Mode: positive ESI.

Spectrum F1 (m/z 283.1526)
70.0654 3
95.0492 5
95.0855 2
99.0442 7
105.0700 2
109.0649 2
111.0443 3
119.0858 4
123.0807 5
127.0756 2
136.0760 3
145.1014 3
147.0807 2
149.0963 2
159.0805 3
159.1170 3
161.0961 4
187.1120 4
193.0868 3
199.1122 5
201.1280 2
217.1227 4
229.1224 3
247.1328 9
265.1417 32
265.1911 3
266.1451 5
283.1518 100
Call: Mass differences fit H2O to 265.1417, 2 H2O to 247.1328. Fragments with one fitting formula: 159.1170 C12H15+, 149.0963 C10H13O+, 145.1014 C11H13+, 136.0760 C8H10NO+, 127.0756 C7H11O2+, 123.0807 C8H11O+, 119.0858 C9H11+, 111.0443 C6H7O2+, 109.0649 C7H9O+, 105.0700 C8H9+, 99.0442 C5H7O2+, 95.0855 C7H11+, 95.0492 C6H7O+, 70.0654 C4H8N+. RT = 2.5 min

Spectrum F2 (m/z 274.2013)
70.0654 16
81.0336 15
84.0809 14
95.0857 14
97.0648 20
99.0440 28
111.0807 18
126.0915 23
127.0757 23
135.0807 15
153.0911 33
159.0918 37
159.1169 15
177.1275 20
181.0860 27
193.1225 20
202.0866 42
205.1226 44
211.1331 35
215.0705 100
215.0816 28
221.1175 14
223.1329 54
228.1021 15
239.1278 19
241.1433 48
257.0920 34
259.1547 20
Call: The ion is C14H28NO4+. A better scan would help confirm this. Much of the strong signal is not assigned to this ion. RT = 2.5 min

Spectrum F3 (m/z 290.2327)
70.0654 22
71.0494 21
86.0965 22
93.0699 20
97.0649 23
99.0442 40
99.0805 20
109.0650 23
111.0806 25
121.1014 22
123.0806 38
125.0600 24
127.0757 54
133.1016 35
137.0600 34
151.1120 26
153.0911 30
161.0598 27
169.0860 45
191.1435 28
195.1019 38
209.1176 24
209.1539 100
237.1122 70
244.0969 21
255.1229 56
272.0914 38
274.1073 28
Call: Best ion formula, uncertain: C15H32NO4+. A better scan would help confirm this. RT = 2.6 min.
Peak assignments: 71.0494 = C4H7O+ | 93.0699 = C7H9+ | 97.0649 = C6H9O+ | 99.0442 = C5H7O2+ | 99.0805 = C6H11O+ | 109.0650 = C7H9O+ | 111.0806 = C7H11O+ | 121.1014 = C9H13+ | 123.0806 = C8H11O+ | 125.0600 = C7H9O2+ | 127.0757 = C7H11O2+ | 133.1016 = C10H13+ | 137.0600 = C8H9O2+ | 151.1120 = C10H15O+ | 153.0911 = C9H13O2+ | 191.1435 = C13H19O+ | 209.1539 = C13H21O2+
